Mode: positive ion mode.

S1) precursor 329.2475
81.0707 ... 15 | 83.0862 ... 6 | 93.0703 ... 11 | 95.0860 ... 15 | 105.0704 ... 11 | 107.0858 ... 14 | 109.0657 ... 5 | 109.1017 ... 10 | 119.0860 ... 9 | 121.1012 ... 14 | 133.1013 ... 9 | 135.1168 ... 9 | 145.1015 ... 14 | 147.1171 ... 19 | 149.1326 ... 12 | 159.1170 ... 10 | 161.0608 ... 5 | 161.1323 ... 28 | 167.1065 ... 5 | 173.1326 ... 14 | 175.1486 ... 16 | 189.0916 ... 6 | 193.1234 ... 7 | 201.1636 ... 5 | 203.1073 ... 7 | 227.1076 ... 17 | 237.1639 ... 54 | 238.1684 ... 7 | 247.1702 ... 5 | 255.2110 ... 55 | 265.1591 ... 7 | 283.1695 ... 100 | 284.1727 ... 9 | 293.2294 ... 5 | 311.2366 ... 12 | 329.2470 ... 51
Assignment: The ion is C22H33O2+. Likely class: Steroids and steroid derivatives. A better scan would help confirm this. Eluted at 4.4 min.
Peaks:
  329.2470 = C22H33O2+ precursor
  311.2366 = C22H31O+
  255.2110 = C19H27+
  247.1702 = C16H23O2+
  203.1073 = C13H15O2+
  201.1636 = C15H21+
  193.1234 = C12H17O2+
  189.0916 = C12H13O2+
  175.1486 = C13H19+
  173.1326 = C13H17+
  167.1065 = C10H15O2+
  161.1323 = C12H17+
  161.0608 = C10H9O2+
  159.1170 = C12H15+
  149.1326 = C11H17+
  147.1171 = C11H15+
  145.1015 = C11H13+
  135.1168 = C10H15+
  133.1013 = C10H13+
  121.1012 = C9H13+
  119.0860 = C9H11+
  109.1017 = C8H13+
  109.0657 = C7H9O+
  107.0858 = C8H11+
  105.0704 = C8H9+
  95.0860 = C7H11+
  93.0703 = C7H9+
  83.0862 = C6H11+
  81.0707 = C6H9+

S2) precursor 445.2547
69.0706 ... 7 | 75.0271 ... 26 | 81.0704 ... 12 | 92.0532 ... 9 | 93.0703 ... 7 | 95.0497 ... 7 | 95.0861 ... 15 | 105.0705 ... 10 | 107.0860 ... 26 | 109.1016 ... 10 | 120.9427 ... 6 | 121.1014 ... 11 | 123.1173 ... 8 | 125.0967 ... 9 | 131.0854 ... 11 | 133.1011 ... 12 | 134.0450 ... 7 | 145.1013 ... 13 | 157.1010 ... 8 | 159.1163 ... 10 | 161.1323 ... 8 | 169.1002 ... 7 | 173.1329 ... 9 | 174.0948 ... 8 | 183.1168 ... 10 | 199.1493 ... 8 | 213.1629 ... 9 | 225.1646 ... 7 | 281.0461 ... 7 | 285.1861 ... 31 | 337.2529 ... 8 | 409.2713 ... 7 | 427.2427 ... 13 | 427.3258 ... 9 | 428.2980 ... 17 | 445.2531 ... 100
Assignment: Low-mass fragments fit 173.1329 C13H17+, 145.1013 C11H13+, 133.1011 C10H13+, 131.0854 C10H11+, 125.0967 C8H13O+, 123.1173 C9H15+, 121.1014 C9H13+, 109.1016 C8H13+, 107.0860 C8H11+, 105.0705 C8H9+, 95.0861 C7H11+, 95.0497 C6H7O+, 93.0703 C7H9+, 81.0704 C6H9+. No confident formula. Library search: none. Eluted at 4.5 min.

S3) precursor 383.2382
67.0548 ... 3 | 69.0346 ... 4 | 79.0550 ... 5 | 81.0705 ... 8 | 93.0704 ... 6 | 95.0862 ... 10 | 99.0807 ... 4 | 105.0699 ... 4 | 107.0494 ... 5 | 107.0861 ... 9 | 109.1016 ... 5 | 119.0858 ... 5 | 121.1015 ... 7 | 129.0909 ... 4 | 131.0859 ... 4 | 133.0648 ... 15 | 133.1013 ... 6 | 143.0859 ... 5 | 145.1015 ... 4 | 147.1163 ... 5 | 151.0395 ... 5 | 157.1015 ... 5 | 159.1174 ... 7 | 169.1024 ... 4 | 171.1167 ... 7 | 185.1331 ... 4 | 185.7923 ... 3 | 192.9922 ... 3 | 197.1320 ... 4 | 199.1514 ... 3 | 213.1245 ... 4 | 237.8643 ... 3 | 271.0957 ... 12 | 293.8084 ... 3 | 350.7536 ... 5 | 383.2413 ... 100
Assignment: Low-mass fragments fit 171.1167 C13H15+, 159.1174 C12H15+, 157.1015 C12H13+, 145.1015 C11H13+, 143.0859 C11H11+, 133.1013 C10H13+, 131.0859 C10H11+, 129.0909 C7H13O2+, 121.1015 C9H13+, 119.0858 C9H11+, 109.1016 C8H13+, 107.0861 C8H11+, 107.0494 C7H7O+, 105.0699 C8H9+, 99.0807 C6H11O+, 95.0862 C7H11+, 93.0704 C7H9+, 81.0705 C6H9+, 67.0548 C5H7+. No confident formula. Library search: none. Eluted at 4.4 min.

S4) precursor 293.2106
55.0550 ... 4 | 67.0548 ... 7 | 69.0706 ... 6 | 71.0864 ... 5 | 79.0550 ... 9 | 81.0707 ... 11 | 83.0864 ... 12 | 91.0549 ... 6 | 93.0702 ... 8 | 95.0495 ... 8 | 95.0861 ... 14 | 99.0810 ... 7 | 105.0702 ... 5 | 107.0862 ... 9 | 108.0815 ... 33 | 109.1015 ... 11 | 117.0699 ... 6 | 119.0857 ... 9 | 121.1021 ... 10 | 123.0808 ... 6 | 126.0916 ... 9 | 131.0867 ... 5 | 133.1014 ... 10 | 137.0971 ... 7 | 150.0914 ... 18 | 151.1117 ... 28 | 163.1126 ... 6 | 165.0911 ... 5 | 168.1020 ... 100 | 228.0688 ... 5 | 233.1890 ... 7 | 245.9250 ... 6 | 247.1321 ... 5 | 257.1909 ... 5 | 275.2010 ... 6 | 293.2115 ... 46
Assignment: The ion is C18H29O3+. Some main peaks are unassigned, so the spectrum may be mixed. Eluted at 4.4 min.

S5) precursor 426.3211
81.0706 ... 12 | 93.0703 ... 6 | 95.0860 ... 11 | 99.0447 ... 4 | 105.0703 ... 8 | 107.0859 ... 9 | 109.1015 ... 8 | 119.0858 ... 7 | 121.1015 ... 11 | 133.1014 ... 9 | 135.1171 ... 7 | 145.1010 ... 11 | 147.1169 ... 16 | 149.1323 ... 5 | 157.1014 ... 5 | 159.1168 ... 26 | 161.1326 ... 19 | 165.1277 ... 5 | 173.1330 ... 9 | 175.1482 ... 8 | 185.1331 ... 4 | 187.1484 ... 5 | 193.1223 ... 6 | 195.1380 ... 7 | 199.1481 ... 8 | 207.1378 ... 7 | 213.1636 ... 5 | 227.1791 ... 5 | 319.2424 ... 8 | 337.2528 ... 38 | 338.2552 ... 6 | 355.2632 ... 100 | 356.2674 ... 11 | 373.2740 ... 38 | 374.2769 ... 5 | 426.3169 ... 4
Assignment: Likely Muricholic acid, CC(CCC(=O)O)C1CCC2C3C(O)C(O)C4CC(O)CCC4(C)C3CCC12C (C24H40O5, [M+NH4]+). Likely class: Steroids and steroid derivatives. Eluted at 4.5 min.
Candidates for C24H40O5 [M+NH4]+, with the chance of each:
  Muricholic acid, CC(CCC(=O)O)C1CCC2C3C(O)C(O)C4CC(O)CCC4(C)C3CCC12C (73%)
  CC(CCC(=O)O)C1CCC2C3C(O)CC4CC(O)CCC4(C)C3C(O)CC12C (5%)
  not listed (22%)
Peaks:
  373.2740 = C24H37O3+
  355.2632 = C24H35O2+
  337.2528 = C24H33O+
  227.1791 = C17H23+
  213.1636 = C16H21+
  207.1378 = C13H19O2+
  199.1481 = C15H19+
  195.1380 = C12H19O2+
  193.1223 = C12H17O2+
  187.1484 = C14H19+
  185.1331 = C14H17+
  175.1482 = C13H19+
  173.1330 = C13H17+
  165.1277 = C11H17O+
  161.1326 = C12H17+
  159.1168 = C12H15+
  157.1014 = C12H13+
  149.1323 = C11H17+
  147.1169 = C11H15+
  145.1010 = C11H13+
  135.1171 = C10H15+
  133.1014 = C10H13+
  121.1015 = C9H13+
  119.0858 = C9H11+
  109.1015 = C8H13+
  107.0859 = C8H11+
  105.0703 = C8H9+
  99.0447 = C5H7O2+
  95.0860 = C7H11+
  93.0703 = C7H9+
  81.0706 = C6H9+

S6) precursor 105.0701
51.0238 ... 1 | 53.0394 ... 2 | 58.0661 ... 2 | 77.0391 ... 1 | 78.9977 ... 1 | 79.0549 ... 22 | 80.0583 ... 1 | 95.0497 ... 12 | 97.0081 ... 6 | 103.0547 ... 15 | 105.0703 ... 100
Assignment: The ion is C8H9+. Eluted at 4.6 min.

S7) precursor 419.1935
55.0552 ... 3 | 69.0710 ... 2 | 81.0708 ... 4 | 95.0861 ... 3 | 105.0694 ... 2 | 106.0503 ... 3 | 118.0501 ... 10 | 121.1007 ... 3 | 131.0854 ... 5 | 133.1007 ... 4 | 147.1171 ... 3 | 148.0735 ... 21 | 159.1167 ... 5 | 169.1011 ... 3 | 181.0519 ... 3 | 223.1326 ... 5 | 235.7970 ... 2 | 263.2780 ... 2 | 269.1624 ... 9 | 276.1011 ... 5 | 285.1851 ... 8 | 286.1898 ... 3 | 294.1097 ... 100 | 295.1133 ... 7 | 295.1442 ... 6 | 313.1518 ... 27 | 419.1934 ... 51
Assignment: Likely formula C23H28N2O4 ([M+Na]+, ion C23H28N2NaO4+). Eluted at 4.5 min.
Peaks:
  419.1934 = C23H28N2NaO4+ precursor
  295.1442 = C18H19N2O2+
  294.1097 = C16H17NNaO3+
  285.1851 = C19H25O2+
  269.1624 = C15H22N2NaO+
  223.1326 = C13H19O3+
  159.1167 = C12H15+
  148.0735 = C7H11NNaO+
  131.0854 = C10H11+
  118.0501 = C4H8NO3+

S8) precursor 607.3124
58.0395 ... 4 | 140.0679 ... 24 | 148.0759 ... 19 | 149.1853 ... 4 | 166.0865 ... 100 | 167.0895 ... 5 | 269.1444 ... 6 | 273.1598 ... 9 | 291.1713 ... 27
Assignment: Best ion formula, uncertain: C33H43N4O7+. Likely class: Tetrapyrroles and derivatives. A better scan would help confirm this. Eluted at 4.5 min.
Peaks:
  291.1713 = C16H23N2O3+
  273.1598 = C16H21N2O2+
  166.0865 = C9H12NO2+
  148.0759 = C9H10NO+

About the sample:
Species: Rattus norvegicus
Instrument: Q Exactive
Study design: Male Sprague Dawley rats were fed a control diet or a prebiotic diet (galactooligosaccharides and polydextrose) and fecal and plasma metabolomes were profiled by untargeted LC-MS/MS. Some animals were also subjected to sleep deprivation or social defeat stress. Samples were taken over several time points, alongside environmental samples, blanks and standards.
Extract: methanol-water methanol-water (1:1)
Material: feces
Latitude and longitude as deposited: 42.06 N, 87.67 W
Method: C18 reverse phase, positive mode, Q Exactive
Time: time point 2
Treatment: prebiotic diet (GOS and polydextrose)
Strain: Sprague Dawley
Data set: ONR Primary - Stool and Plasma
MassIVE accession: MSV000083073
